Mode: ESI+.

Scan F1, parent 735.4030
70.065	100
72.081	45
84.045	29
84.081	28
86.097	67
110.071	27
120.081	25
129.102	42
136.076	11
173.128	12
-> Ion formula probably C34H55N8O10+. This ion alone may not settle the call. (p = 0.53). tR 203 s.
Peak assignments: 70.065 = C4H8N+ | 72.081 = C4H10N+ | 84.045 = C4H6NO+ | 84.081 = C5H10N+ | 86.097 = C5H12N+ | 110.071 = C5H8N3+ | 120.081 = C8H10N+ | 129.102 = C6H13N2O+ | 136.076 = C8H10NO+ | 173.128 = C8H17N2O2+

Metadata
Source: Mus musculus
Acquired on: Q Exactive
Preparation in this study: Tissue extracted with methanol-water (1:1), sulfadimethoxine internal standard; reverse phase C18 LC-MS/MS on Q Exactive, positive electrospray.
Run details: extract: methanol-water (1:1); method: reverse phase C18, positive ESI, Q Exactive; material: duodenum
Dataset: ABX 3D Mouse Plates 1-16
Keywords: 3DMouse
MassIVE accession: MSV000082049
